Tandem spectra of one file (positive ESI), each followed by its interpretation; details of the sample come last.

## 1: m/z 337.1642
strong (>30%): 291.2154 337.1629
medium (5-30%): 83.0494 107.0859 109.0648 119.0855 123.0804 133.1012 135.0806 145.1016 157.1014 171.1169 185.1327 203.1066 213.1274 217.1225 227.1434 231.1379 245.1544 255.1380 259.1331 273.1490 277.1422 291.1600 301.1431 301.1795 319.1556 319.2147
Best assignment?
Likely formula C18H24O6 ([M+H]+, ion C18H25O6+). Eluted at 408 s.
Peaks:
337.1629 C18H25O6+ (precursor)
301.1431 C18H21O4+
291.1600 C17H23O4+
273.1490 C17H21O3+
259.1331 C16H19O3+
255.1380 C17H19O2+
245.1544 C16H21O2+
231.1379 C15H19O2+
227.1434 C16H19O+
217.1225 C14H17O2+
213.1274 C15H17O+
203.1066 C13H15O2+
185.1327 C14H17+
171.1169 C13H15+
157.1014 C12H13+
145.1016 C11H13+
135.0806 C9H11O+
133.1012 C10H13+
119.0855 C9H11+
109.0648 C7H9O+
107.0859 C8H11+
83.0494 C5H7O+

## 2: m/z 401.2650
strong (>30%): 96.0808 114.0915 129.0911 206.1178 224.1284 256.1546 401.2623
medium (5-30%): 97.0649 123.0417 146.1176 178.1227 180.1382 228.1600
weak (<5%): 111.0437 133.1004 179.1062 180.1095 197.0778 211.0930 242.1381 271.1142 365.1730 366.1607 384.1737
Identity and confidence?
Candidate ion formulas, none certain: C20H37N2O6+ 0.90. Top candidate: [M+H]+ of C20H36N2O6. Assuming C20H37N2O6+: assigned ions: 256.1546 C13H22NO4+, 228.1600 C12H22NO3+, 224.1284 C12H18NO3+, 206.1178 C12H16NO2+, 180.1382 C11H18NO+, 178.1227 C11H16NO+, 146.1176 C7H16NO2+, 129.0911 C7H13O2+, 114.0915 C6H12NO+, 97.0649 C6H9O+, 96.0808 C6H10N+. Eluted at 393 s.

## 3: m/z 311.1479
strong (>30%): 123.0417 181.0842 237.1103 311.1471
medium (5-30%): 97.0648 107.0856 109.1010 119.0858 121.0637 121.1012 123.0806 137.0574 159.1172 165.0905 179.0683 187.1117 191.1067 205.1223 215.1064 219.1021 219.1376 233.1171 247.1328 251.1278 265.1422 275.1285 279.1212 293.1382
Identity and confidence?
Losses from the precursor: H2O to 293.1382, CH2O2 to 265.1422, C2H4O2 to 251.1278, CH2O2 + H2O to 247.1328. Low-mass fragments fit 159.1172 C12H15+, 121.1012 C9H13+, 119.0858 C9H11+, 109.1010 C8H13+, 107.0856 C8H11+, 97.0648 C6H9O+. Eluted at 397 s.

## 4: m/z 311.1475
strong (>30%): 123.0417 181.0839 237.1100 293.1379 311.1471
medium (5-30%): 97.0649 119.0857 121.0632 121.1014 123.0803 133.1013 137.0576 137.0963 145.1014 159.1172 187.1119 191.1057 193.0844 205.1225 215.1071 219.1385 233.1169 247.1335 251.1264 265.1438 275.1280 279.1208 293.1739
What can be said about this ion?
Likely formula C14H24O6 ([M+Na]+, ion C14H24NaO6+). A better scan would help confirm this. Eluted at 403 s.
Peaks:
311.1471 C14H24NaO6+ (precursor)
279.1208 C13H20NaO5+
251.1264 C12H20NaO4+
237.1100 C11H18NaO4+
233.1169 C14H17O3+
219.1385 C14H19O2+
215.1071 C14H15O2+
205.1225 C13H17O2+
193.0844 C9H14NaO3+
187.1119 C13H15O+
181.0839 C8H14NaO3+
159.1172 C12H15+
145.1014 C11H13+
137.0963 C9H13O+
137.0576 C6H10NaO2+
133.1013 C10H13+
123.0417 C5H8NaO2+
121.1014 C9H13+
121.0632 C6H10NaO+
119.0857 C9H11+
97.0649 C6H9O+

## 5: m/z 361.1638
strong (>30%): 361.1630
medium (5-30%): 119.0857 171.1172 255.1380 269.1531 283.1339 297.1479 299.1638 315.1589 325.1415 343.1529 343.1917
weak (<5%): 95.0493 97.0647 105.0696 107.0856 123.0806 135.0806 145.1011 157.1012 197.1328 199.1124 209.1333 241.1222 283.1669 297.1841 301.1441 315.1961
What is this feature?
Composition C20H25O6+; not identified further. Eluted at 403 s.
Peaks:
361.1630 C20H25O6+ (precursor)
315.1589 C19H23O4+
301.1441 C18H21O4+
299.1638 C19H23O3+
297.1479 C19H21O3+
283.1339 C18H19O3+
269.1531 C18H21O2+
255.1380 C17H19O2+
241.1222 C16H17O2+
209.1333 C16H17+
199.1124 C14H15O+
197.1328 C15H17+
171.1172 C13H15+
157.1012 C12H13+
145.1011 C11H13+
135.0806 C9H11O+
119.0857 C9H11+
107.0856 C8H11+
105.0696 C8H9+
97.0647 C6H9O+
95.0493 C6H7O+

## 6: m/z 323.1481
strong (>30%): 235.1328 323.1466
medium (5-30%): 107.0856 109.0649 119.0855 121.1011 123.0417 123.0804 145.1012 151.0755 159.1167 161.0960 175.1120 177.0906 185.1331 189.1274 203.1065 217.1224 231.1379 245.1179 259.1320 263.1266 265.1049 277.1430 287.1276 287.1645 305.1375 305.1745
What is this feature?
Losses from the precursor: H2O to 305.1375, CH2O2 to 277.1430, CH2O2 + H2O to 259.1320. Candidate ion formulas, none certain: C17H23O6+ 0.60. Top candidate: [M+H]+ of C17H22O6. Assuming C17H23O6+: peaks explained: 287.1276 C17H19O4+, 277.1430 C16H21O4+, 259.1320 C16H19O3+, 245.1179 C15H17O3+, 235.1328 C14H19O3+, 231.1379 C15H19O2+, 217.1224 C14H17O2+, 203.1065 C13H15O2+, 189.1274 C13H17O+, 185.1331 C14H17+, 177.0906 C11H13O2+, 175.1120 C12H15O+, 161.0960 C11H13O+, 159.1167 C12H15+, 151.0755 C9H11O2+, 145.1012 C11H13+, 121.1011 C9H13+, 119.0855 C9H11+, 109.0649 C7H9O+, 107.0856 C8H11+. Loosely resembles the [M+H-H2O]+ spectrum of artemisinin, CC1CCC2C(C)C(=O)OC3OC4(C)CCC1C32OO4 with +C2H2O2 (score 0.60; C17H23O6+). Eluted at 403 s.

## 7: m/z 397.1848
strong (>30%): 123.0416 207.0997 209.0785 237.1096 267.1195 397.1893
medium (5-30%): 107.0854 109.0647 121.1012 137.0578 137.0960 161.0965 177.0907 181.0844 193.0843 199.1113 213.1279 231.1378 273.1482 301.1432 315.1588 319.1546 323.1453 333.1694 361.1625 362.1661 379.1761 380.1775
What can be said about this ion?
Losses from the precursor: CH2O2 + H2O to 333.1694. Low-mass fragments fit 137.0960 C9H13O+, 121.1012 C9H13+, 109.0647 C7H9O+, 107.0854 C8H11+. Candidate ion formulas, none certain: C19H26N4NaO4+ 0.09. Eluted at 405 s.

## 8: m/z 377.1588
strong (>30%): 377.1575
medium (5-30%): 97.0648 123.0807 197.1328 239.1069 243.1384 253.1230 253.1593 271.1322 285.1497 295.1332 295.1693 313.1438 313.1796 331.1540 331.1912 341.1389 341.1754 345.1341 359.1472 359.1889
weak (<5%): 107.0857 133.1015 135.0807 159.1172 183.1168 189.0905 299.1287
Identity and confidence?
Ion formula probably C20H25O7+. Eluted at 392 s.
Peaks:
377.1575 C20H25O7+ (precursor)
345.1341 C19H21O6+
341.1389 C20H21O5+
331.1540 C19H23O5+
313.1438 C19H21O4+
299.1287 C18H19O4+
295.1332 C19H19O3+
271.1322 C17H19O3+
253.1593 C18H21O+
253.1230 C17H17O2+
243.1384 C16H19O2+
239.1069 C16H15O2+
197.1328 C15H17+
189.0905 C12H13O2+
183.1168 C14H15+
159.1172 C12H15+
135.0807 C9H11O+
133.1015 C10H13+
107.0857 C8H11+
97.0648 C6H9O+
Structure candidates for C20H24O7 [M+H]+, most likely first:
Ailanthone, C=C1C(O)C2(O)OCC34C(CC5C(C)=CC(=O)C(O)C5(C)C23)OC(=O)CC14 (0.24)
none of these (0.76)

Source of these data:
Source given for the study: environmental samples
Acquired on: Q Exactive
Study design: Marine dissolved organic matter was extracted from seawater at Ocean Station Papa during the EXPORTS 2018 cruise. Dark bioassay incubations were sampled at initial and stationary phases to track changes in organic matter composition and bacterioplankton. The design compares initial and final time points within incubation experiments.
Extract: PPL solid-phase extraction, methanol eluate
Setting: dark incubation experiment
Material: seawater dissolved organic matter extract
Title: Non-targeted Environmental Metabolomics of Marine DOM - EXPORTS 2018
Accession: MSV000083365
